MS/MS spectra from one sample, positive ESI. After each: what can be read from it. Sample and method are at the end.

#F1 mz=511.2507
(511.251, 100) C24H40NaO10+ precursor / (267.120, 19) C12H20NaO5+ / (131.070, 8) C6H11O3+ / (323.147, 7) C15H24NaO6+ / (125.096, 5) C8H13O+ / (76.040, 5) / (107.085, 4) C8H11+ / (95.086, 3) C7H11+ / (81.070, 3) C6H9+ / (99.044, 3) C5H7O2+ / (121.101, 3) C9H13+ / (85.065, 3) C5H9O+ / (93.070, 3) C7H9+ / (55.055, 3) C4H7+
ID: Best ion formula, uncertain: C24H40NaO10+. Another ion of the same compound would help confirm this. tR 3.1 min.

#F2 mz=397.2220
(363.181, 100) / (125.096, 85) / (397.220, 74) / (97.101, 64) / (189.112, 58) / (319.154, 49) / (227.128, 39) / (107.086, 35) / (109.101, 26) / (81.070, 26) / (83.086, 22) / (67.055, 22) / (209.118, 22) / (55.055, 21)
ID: Formula candidates: C21H33O7+ (100% of fragment height). Assuming C21H33O7+: fragments: 363.181 C20H27O6+, 319.154 C18H23O5+, 227.128 C12H19O4+, 209.118 C12H17O3+, 189.112 C9H17O4+, 125.096 C8H13O+, 109.101 C8H13+, 107.086 C8H11+, 97.101 C7H13+, 83.086 C6H11+, 81.070 C6H9+, 67.055 C5H7+, 55.055 C4H7+. tR 3.0 min.

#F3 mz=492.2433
(117.070, 100) C9H9+ / (175.112, 88) C12H15O+ / (95.049, 45) C6H7O+ / (133.101, 30) C10H13+ / (235.133, 29) C14H19O3+ / (157.101, 26) C12H13+ / (131.086, 22) C10H11+ / (91.054, 14) C7H7+ / (105.070, 12) C8H9+ / (176.115, 11) / (118.073, 11) / (295.154, 11) C16H23O5+ / (129.070, 10) C10H9+ / (121.065, 9) C8H9O+
ID: C22H38NO11+; most likely C22H34O11 as [M+NH4]+. No structure assigned. tR 3.1 min.

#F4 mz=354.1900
(175.112, 100) C12H15O+ / (235.133, 78) C14H19O3+ / (163.076, 71) C10H11O2+ / (133.101, 70) C10H13+ / (95.049, 62) C6H7O+ / (117.070, 62) C9H9+ / (149.060, 59) C9H9O2+ / (99.044, 47) C5H7O2+ / (131.086, 47) C10H11+ / (93.070, 46) C7H9+ / (95.086, 46) C7H11+ / (105.070, 41) C8H9+ / (107.086, 41) C8H11+ / (123.081, 39) C8H11O+
ID: Best ion formula, uncertain: C16H29NNaO6+. Another ion of the same compound would help confirm this. tR 3.1 min.

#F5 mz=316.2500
(175.097, 100) C8H15O4+ / (83.086, 74) C6H11+ / (149.060, 72) C9H9O2+ / (111.081, 58) C7H11O+ / (129.091, 54) C7H13O2+ / (125.096, 40) C8H13O+ / (97.101, 27) C7H13+ / (157.086, 27) C8H13O3+ / (189.112, 25) C9H17O4+ / (209.060, 22) / (253.086, 20) / (95.086, 19) C7H11+ / (55.055, 19) C4H7+ / (59.050, 18) C3H7O+
ID: Best ion formula, uncertain: C17H34NO4+. A better scan would help confirm this. tR 3.2 min.

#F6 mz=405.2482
(125.096, 100) C8H13O+ / (97.101, 81) C7H13+ / (189.112, 70) C9H17O4+ / (387.238, 59) C20H35O7+ (loss of H2O) / (217.144, 42) C11H21O4+ / (245.138, 42) C12H21O5+ / (227.128, 38) C12H19O4+ / (107.086, 29) C8H11+ / (149.096, 25) C10H13O+ / (83.086, 24) C6H11+ / (55.055, 23) C4H7+ / (171.102, 22) C9H15O3+ / (369.228, 17) C20H33O6+ (loss of 2 H2O) / (79.054, 17) C6H7+
ID: Best ion formula, uncertain: C20H37O8+. tR 3.0 min.

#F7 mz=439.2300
(439.229, 100) C21H36NaO8+ precursor / (197.154, 38) C12H21O2+ / (101.060, 17) C5H9O2+ / (103.039, 16) C4H7O3+ / (95.086, 13) C7H11+ / (89.060, 11) C4H9O2+ / (93.070, 9) C7H9+ / (109.101, 9) C8H13+ / (167.107, 8) C10H15O2+ / (81.070, 8) C6H9+ / (83.086, 8) C6H11+ / (85.065, 8) C5H9O+ / (125.096, 8) C8H13O+ / (107.086, 7) C8H11+
ID: C21H36NaO8+; most likely C21H36O8 as [M+Na]+. No structure assigned. A better scan would help confirm this. tR 3.2 min.

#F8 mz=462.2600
(239.128, 100) C13H19O4+ / (125.096, 83) C8H13O+ / (227.128, 83) C12H19O4+ / (137.096, 69) C9H13O+ / (95.086, 66) C7H11+ / (83.049, 62) C5H7O+ / (81.070, 59) C6H9+ / (107.086, 57) C8H11+ / (427.230, 57) / (119.086, 56) C9H11+ / (133.101, 53) C10H13+ / (109.101, 48) C8H13+ / (55.055, 43) C4H7+ / (97.101, 35) C7H13+
ID: Best ion formula, uncertain: C22H37N3NaO6+. The call may need more than this one scan. tR 3.1 min.

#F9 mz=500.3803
(59.050, 100) C3H7O+ / (117.091, 36) C6H13O2+ / (175.133, 14) C9H19O3+ / (57.034, 7) C3H5O+ / (233.175, 5) C12H25O4+ / (115.075, 4) / (447.347, 3) / (60.053, 3)
ID: [M+NH4]+ of C24H50O9, probably PPG (8), CC(O)COC(C)COC(C)COC(C)COC(C)COC(C)COC(C)COC(C)CO. tR 3.1 min.
Structure candidates for C24H50O9 [M+NH4]+, most likely first: 72% PPG (8), CC(O)COC(C)COC(C)COC(C)COC(C)COC(C)COC(C)COC(C)CO | 6% CC(O)COC(C)COC(C)COC(C)COCC(C)OCC(C)OCC(C)OCC(C)O | 22% none of these

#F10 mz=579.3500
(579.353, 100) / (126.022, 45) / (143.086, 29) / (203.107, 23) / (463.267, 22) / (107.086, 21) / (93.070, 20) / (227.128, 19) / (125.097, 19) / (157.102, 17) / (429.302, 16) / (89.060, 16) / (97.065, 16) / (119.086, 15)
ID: Small ions: 157.102 C12H13+, 143.086 C11H11+, 125.097 C8H13O+, 119.086 C9H11+, 107.086 C8H11+, 97.065 C6H9O+, 93.070 C7H9+, 89.060 C4H9O2+. Possible markers: 89.060 (polyethylene glycol unit). tR 3.0 min.

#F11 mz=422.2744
(387.238, 100) C20H35O7+ (loss of H2O + NH3) / (125.096, 96) C8H13O+ / (189.112, 75) C9H17O4+ / (97.101, 66) C7H13+ / (245.138, 59) C12H21O5+ / (217.144, 55) C11H21O4+ / (227.128, 40) C12H19O4+ / (388.242, 25) / (369.228, 24) C20H33O6+ (loss of 2 H2O + NH3) / (83.086, 21) C6H11+ / (107.086, 21) C8H11+ / (55.055, 18) C4H7+ / (171.102, 17) C9H15O3+ / (143.107, 15) C8H15O2+
ID: Best ion formula, uncertain: C20H40NO8+. tR 3.0 min.

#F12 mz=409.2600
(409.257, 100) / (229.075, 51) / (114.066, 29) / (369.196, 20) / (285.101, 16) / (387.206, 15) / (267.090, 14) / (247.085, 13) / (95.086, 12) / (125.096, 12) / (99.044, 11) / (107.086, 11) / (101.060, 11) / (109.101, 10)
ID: Small ions: 109.101 C8H13+, 107.086 C8H11+, 95.086 C7H11+. tR 3.1 min.

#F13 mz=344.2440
(223.133, 100) / (291.195, 77) C18H27O3+ (loss of 2 H2O + NH3) / (205.123, 68) / (309.206, 67) C18H29O4+ (loss of H2O + NH3) / (99.044, 45) C5H7O2+ / (155.107, 27) C9H15O2+ / (127.112, 25) C8H15O+ / (125.096, 22) C8H13O+ / (163.112, 20) C11H15O+ / (109.101, 20) C8H13+ / (273.185, 20) C18H25O2+ (loss of H9NO3) / (109.065, 17) C7H9O+ / (95.086, 17) C7H11+ / (310.209, 17)
ID: C18H34NO5+; most likely C18H30O5 as [M+NH4]+. No structure assigned. tR 2.9 min.

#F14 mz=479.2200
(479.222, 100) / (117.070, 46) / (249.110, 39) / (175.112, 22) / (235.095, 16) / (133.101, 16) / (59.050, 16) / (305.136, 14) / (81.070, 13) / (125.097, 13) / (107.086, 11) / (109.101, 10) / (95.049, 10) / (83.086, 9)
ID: Small ions: 133.101 C10H13+, 125.097 C8H13O+, 117.070 C9H9+, 109.101 C8H13+, 107.086 C8H11+, 83.086 C6H11+, 81.070 C6H9+, 59.050 C3H7O+. tR 3.2 min.

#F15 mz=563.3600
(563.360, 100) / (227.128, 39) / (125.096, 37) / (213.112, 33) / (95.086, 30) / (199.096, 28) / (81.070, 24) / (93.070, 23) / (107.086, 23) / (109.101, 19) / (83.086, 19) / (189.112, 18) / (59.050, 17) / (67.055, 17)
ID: Small ions: 109.101 C8H13+, 107.086 C8H11+, 95.086 C7H11+, 93.070 C7H9+, 83.086 C6H11+, 81.070 C6H9+, 67.055 C5H7+, 59.050 C3H7O+. Formula candidates: C32H51O8+ (100% of fragment height). tR 3.2 min.

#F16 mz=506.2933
(245.138, 100) C12H21O5+ / (227.128, 78) C12H19O4+ / (125.096, 32) C8H13O+ / (189.112, 31) C9H17O4+ / (301.164, 27) C15H25O6+ / (471.259, 24) C24H39O9+ (loss of H2O + NH3) / (121.101, 19) C9H13+ / (163.112, 16) C11H15O+ / (97.101, 14) C7H13+ / (246.142, 13) / (228.131, 10) / (171.102, 10) C9H15O3+ / (107.086, 9) C8H11+ / (139.112, 9) C9H15O+
ID: Best ion formula, uncertain: C24H44NO10+. A better scan would help confirm this. tR 3.0 min.

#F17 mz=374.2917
(155.107, 100) C9H15O2+ / (125.096, 88) C8H13O+ / (95.086, 82) C7H11+ / (185.081, 67) C9H13O4+ / (107.086, 63) C8H11+ / (293.210, 61) C18H29O3+ (loss of C2H11NO2) / (109.101, 56) C8H13+ / (227.127, 51) / (93.070, 51) C7H9+ / (123.081, 50) C8H11O+ / (169.086, 48) C9H13O3+ / (275.200, 48) C18H27O2+ (loss of C2H13NO3) / (81.070, 47) C6H9+ / (99.044, 47) C5H7O2+
ID: Best ion formula, uncertain: C20H40NO5+. tR 3.1 min.

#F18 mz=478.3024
(59.050, 100) C3H7O+ / (125.096, 19) C8H13O+ / (227.129, 17) C12H19O4+ / (83.049, 13) C5H7O+ / (233.077, 11) / (107.086, 11) C8H11+ / (81.070, 11) C6H9+ / (165.091, 10) C10H13O2+ / (95.086, 9) C7H11+ / (101.060, 9) C5H9O2+ / (109.101, 9) C8H13+ / (55.055, 9) C4H7+ / (245.138, 8) C12H21O5+ / (97.101, 8) C7H13+
ID: C23H44NO9+; most likely C23H40O9 as [M+NH4]+. No structure assigned. tR 3.1 min.

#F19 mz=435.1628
(435.163, 100) C20H28NaO9+ precursor / (228.131, 14) / (125.096, 13) C8H13O+ / (189.112, 10) C9H17O4+ / (227.128, 10) C12H19O4+ / (97.101, 10) C7H13+ / (126.100, 8) / (246.142, 7) C19H18+• / (190.116, 6) / (245.138, 6) C12H21O5+ / (416.236, 5) / (299.138, 5) / (98.105, 4) / (83.086, 4) C6H11+
ID: C20H28NaO9+; most likely C20H28O9 as [M+Na]+. No structure assigned. Another ion of the same compound would help confirm this. tR 3.1 min.

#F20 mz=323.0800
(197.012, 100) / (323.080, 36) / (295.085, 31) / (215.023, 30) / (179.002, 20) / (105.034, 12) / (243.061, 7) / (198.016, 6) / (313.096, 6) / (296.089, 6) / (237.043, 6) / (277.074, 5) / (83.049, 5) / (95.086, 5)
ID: Reads as metal adduct ion. A better scan would help confirm this. tR 3.0 min.

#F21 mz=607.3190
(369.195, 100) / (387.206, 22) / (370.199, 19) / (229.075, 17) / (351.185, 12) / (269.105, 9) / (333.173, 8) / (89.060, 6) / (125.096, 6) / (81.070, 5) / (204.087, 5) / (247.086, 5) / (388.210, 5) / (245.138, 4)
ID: Small ions: 89.060 C4H9O2+, 81.070 C6H9+. tR 3.0 min.

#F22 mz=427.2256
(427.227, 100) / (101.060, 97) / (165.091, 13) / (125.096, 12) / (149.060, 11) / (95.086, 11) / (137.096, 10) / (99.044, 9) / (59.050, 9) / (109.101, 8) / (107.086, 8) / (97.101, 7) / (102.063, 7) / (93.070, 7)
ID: Small ions: 109.101 C8H13+, 107.086 C8H11+, 97.101 C7H13+, 95.086 C7H11+, 93.070 C7H9+, 59.050 C3H7O+. Formula candidates: C22H36O6P+ (96% of fragment height). tR 3.2 min.

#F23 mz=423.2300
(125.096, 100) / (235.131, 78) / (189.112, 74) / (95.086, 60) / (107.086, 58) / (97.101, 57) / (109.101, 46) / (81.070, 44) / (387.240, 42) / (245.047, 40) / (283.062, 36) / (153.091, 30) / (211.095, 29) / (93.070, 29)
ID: Small ions: 109.101 C8H13+, 107.086 C8H11+, 97.101 C7H13+, 95.086 C7H11+, 93.070 C7H9+, 81.070 C6H9+. tR 3.1 min.

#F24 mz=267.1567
(267.157, 100) C13H24NaO4+ precursor / (248.201, 13) / (204.138, 9) / (222.149, 6) / (207.137, 5) C11H20NaO2+ (loss of C2H4O2) / (81.070, 5) C6H9+ / (59.050, 4) C3H7O+ / (95.086, 4) C7H11+ / (107.086, 4) C8H11+ / (133.101, 4) C10H13+ / (105.034, 3) C7H5O+ / (93.070, 3) C7H9+ / (249.148, 3) / (109.101, 3) C8H13+
ID: Best ion formula, uncertain: C13H24NaO4+. The call may need more than this one scan. tR 3.0 min.
Structure candidates for C13H24O4 [M+Na]+, most likely first: 23% Brassylic acid, O=C(O)CCCCCCCCCCCC(=O)O | 3% CC(C)C(O)C1(C)CCC(C(=O)O)C(C)(C)O1 | 74% none of these

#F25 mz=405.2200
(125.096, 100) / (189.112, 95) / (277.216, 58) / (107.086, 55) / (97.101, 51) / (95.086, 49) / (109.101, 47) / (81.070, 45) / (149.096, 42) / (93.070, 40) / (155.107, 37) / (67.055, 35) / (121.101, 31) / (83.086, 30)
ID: Small ions: 155.107 C9H15O2+, 121.101 C9H13+, 109.101 C8H13+, 107.086 C8H11+, 97.101 C7H13+, 95.086 C7H11+, 93.070 C7H9+, 83.086 C6H11+, 81.070 C6H9+, 67.055 C5H7+. tR 3.1 min.

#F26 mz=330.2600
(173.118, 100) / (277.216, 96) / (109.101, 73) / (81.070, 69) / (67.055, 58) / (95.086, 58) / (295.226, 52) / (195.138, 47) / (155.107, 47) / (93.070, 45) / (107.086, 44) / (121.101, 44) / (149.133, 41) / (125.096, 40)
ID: Small ions: 121.101 C9H13+, 109.101 C8H13+, 107.086 C8H11+, 95.086 C7H11+, 93.070 C7H9+, 81.070 C6H9+, 67.055 C5H7+. tR 3.0 min.

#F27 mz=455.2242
(455.225, 100) C21H36NaO9+ precursor / (211.094, 22) C9H16NaO4+ / (267.120, 15) C12H20NaO5+ / (125.096, 6) C8H13O+ / (189.113, 6) C9H17O4+ / (245.138, 4) C12H21O5+ / (97.101, 3) C7H13+ / (409.257, 3) / (171.101, 2) C9H15O3+ / (212.098, 2) / (268.125, 2) / (107.086, 2) C8H11+ / (83.086, 1) C6H11+ / (135.081, 1) C9H11O+
ID: Best ion formula, uncertain: C21H36NaO9+. tR 3.0 min.

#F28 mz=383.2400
(156.012, 100) / (99.081, 44) C6H11O+ / (81.070, 41) C6H9+ / (254.084, 40) / (99.044, 39) C5H7O2+ / (223.133, 28) C13H19O3+ / (383.242, 27) C21H35O6+ precursor / (107.086, 24) C8H11+ / (95.086, 24) C7H11+ / (205.123, 23) C13H17O2+ / (149.060, 23) C9H9O2+ / (121.101, 23) C9H13+ / (291.195, 22) C18H27O3+ (loss of C3H8O3) / (93.070, 21) C7H9+
ID: Best ion formula, uncertain: C21H35O6+. A better scan would help confirm this. tR 3.2 min.

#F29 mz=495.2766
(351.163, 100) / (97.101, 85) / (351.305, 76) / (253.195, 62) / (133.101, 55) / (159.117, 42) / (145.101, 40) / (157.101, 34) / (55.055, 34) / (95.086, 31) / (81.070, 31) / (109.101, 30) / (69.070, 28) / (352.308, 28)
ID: Small ions: 159.117 C12H15+, 157.101 C12H13+, 145.101 C11H13+, 133.101 C10H13+, 109.101 C8H13+, 97.101 C7H13+, 95.086 C7H11+, 81.070 C6H9+, 69.070 C5H9+, 55.055 C4H7+. Formula candidates: C27H43O6S+ (92% of fragment height). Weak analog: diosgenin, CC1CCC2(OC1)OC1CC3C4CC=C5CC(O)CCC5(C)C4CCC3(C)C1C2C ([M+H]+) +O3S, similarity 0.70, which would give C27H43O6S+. tR 3.1 min.

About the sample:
Species: Homo sapiens
MS platform: Q Exactive
Extract: ethanol-water (9:1)
Time: day 5
Method: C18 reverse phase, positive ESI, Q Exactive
Material: feces
